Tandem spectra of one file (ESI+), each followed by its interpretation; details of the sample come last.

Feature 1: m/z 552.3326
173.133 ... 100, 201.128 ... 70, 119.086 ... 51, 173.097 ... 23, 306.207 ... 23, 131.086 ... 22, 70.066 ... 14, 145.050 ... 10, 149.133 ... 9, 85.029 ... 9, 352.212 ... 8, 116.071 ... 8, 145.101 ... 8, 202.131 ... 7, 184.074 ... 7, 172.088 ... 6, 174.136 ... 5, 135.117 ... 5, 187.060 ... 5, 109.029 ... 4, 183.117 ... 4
Small ions: 149.133 C11H17+, 145.101 C11H13+, 131.086 C10H11+, 119.086 C9H11+, 116.071 C5H10NO2+, 85.029 C4H5O2+, 70.066 C4H8N+. Elutes at 43.4 min.

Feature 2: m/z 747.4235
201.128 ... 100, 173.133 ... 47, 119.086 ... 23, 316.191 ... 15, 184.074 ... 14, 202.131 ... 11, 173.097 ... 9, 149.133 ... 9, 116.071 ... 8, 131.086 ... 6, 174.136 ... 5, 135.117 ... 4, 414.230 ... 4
Small ions: 149.133 C11H17+, 131.086 C10H11+, 119.086 C9H11+, 116.071 C5H10NO2+. Elutes at 43.4 min.

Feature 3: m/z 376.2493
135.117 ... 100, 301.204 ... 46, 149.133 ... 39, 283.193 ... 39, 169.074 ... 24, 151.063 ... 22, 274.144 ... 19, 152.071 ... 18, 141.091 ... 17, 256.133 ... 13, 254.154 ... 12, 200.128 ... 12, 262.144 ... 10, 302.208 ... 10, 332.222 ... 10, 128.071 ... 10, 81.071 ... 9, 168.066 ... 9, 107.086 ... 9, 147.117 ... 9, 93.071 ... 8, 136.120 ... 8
Small ions: 149.133 C11H17+, 147.117 C11H15+, 107.086 C8H11+, 93.071 C7H9+, 81.071 C6H9+. Elutes at 43.5 min.

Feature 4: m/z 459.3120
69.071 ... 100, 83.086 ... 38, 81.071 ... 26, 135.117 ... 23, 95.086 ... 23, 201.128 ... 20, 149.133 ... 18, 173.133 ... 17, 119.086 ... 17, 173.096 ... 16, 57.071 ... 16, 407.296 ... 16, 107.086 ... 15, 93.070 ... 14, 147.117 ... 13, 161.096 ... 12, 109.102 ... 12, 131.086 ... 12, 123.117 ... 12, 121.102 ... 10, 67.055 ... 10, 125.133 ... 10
Small ions: 149.133 C11H17+, 147.117 C11H15+, 131.086 C10H11+, 125.133 C9H17+, 123.117 C9H15+, 121.102 C9H13+, 119.086 C9H11+, 109.102 C8H13+, 107.086 C8H11+, 95.086 C7H11+, 93.070 C7H9+, 83.086 C6H11+, 81.071 C6H9+, 69.071 C5H9+, 67.055 C5H7+, 57.071 C4H9+. Elutes at 43.5 min.

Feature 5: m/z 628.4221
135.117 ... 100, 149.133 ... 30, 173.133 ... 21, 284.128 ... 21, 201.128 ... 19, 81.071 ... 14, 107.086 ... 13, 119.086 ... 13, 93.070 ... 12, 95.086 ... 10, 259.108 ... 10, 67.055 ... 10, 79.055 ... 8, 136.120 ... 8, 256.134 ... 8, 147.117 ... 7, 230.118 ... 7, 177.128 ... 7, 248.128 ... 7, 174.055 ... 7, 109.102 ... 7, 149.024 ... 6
Small ions: 149.133 C11H17+, 147.117 C11H15+, 119.086 C9H11+, 109.102 C8H13+, 107.086 C8H11+, 95.086 C7H11+, 93.070 C7H9+, 81.071 C6H9+, 79.055 C6H7+, 67.055 C5H7+. Elutes at 43.5 min.

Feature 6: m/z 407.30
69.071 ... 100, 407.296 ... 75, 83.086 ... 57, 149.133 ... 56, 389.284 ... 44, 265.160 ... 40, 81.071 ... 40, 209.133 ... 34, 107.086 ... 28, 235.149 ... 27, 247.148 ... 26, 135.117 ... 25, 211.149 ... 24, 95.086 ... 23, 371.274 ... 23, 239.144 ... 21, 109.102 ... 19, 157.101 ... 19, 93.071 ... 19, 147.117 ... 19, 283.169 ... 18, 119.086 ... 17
Small ions: 157.101 C12H13+, 149.133 C11H17+, 147.117 C11H15+, 119.086 C9H11+, 109.102 C8H13+, 107.086 C8H11+, 95.086 C7H11+, 93.071 C7H9+, 83.086 C6H11+, 81.071 C6H9+, 69.071 C5H9+. Elutes at 43.6 min.

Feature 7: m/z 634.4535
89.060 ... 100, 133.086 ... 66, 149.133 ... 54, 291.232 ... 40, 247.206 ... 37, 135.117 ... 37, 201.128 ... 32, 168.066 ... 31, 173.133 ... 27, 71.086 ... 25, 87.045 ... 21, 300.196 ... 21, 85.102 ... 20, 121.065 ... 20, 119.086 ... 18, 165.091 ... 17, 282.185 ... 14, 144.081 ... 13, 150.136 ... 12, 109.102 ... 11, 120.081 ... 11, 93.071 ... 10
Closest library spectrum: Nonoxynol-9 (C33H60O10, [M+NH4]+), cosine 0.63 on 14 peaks; too weak to name it. Small ions: 149.133 C11H17+, 144.081 C10H10N+, 121.065 C8H9O+, 120.081 C8H10N+, 119.086 C9H11+, 109.102 C8H13+, 93.071 C7H9+, 89.060 C4H9O2+, 87.045 C4H7O2+, 85.102 C6H13+, 71.086 C5H11+. Elutes at 43.7 min.

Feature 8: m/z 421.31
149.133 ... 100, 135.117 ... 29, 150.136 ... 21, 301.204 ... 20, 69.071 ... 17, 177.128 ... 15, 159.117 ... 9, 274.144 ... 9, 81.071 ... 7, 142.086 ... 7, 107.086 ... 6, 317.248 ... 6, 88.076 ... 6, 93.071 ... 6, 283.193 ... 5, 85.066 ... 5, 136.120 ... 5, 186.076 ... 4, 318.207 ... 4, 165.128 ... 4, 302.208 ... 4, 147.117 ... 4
Small ions: 159.117 C12H15+, 149.133 C11H17+, 107.086 C8H11+, 93.071 C7H9+, 88.076 C4H10NO+, 85.066 C5H9O+, 81.071 C6H9+, 69.071 C5H9+. Elutes at 43.7 min.

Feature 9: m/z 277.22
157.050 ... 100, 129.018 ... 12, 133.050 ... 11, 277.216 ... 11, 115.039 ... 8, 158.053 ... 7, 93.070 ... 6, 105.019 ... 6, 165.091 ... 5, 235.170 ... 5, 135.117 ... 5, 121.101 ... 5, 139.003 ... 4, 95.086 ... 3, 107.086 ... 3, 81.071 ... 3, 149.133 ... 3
Unassigned. Elutes at 43.7 min.

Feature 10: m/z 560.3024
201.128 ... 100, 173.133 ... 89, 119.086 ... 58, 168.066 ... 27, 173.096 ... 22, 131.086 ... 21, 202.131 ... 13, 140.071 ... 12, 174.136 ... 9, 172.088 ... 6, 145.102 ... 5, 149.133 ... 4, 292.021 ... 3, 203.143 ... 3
Small ions: 131.086 C10H11+, 119.086 C9H11+. Elutes at 43.7 min.

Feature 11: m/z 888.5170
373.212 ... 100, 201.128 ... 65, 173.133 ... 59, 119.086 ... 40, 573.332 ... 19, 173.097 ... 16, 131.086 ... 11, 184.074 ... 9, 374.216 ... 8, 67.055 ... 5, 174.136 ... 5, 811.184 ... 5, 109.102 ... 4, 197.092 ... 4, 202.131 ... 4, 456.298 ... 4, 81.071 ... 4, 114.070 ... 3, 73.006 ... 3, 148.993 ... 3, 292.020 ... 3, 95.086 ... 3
Small ions: 131.086 C10H11+, 119.086 C9H11+, 67.055 C5H7+. Elutes at 43.9 min.

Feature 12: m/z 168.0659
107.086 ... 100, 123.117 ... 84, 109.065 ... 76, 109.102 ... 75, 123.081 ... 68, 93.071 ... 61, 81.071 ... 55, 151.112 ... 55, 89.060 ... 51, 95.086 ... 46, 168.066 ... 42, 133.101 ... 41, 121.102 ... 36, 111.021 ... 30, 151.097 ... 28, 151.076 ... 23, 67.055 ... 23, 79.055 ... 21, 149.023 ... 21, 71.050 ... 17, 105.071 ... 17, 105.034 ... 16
Small ions: 109.065 C7H9O+, 105.071 C8H9+, 93.071 C7H9+, 89.060 C4H9O2+, 81.071 C6H9+, 79.055 C6H7+, 71.050 C4H7O+, 67.055 C5H7+. Elutes at 44.0 min.

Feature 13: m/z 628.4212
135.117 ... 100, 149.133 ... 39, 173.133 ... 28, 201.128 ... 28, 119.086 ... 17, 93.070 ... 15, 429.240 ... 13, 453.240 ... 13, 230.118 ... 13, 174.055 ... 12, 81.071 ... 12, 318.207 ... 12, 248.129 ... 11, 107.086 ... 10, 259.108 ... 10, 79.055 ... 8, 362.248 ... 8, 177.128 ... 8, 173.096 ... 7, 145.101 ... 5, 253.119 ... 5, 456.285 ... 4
Small ions: 149.133 C11H17+, 119.086 C9H11+, 107.086 C8H11+, 93.070 C7H9+, 81.071 C6H9+, 79.055 C6H7+. Elutes at 44.1 min.

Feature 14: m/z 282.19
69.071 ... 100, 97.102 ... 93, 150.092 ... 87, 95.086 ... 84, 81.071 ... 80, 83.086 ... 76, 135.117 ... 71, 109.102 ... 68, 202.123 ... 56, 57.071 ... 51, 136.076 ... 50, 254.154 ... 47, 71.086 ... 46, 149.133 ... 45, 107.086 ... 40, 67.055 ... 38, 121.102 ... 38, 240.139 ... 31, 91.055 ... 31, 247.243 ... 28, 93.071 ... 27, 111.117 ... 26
Small ions: 149.133 C11H17+, 121.102 C9H13+, 111.117 C8H15+, 109.102 C8H13+, 107.086 C8H11+, 97.102 C7H13+, 95.086 C7H11+, 93.071 C7H9+, 91.055 C7H7+, 83.086 C6H11+, 81.071 C6H9+, 71.086 C5H11+, 69.071 C5H9+, 67.055 C5H7+, 57.071 C4H9+. Elutes at 44.1 min.

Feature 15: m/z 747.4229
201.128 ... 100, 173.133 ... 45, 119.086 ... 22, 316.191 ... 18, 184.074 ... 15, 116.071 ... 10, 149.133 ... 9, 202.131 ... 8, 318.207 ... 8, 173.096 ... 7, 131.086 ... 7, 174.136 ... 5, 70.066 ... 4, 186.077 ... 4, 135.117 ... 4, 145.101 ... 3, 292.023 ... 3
Small ions: 149.133 C11H17+, 131.086 C10H11+, 119.086 C9H11+, 116.071 C5H10NO2+. Elutes at 44.3 min.

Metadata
Sample origin: Aspergillus aculeatus
Instrument: Q Exactive
Title: FAC-MS A terreus
Repository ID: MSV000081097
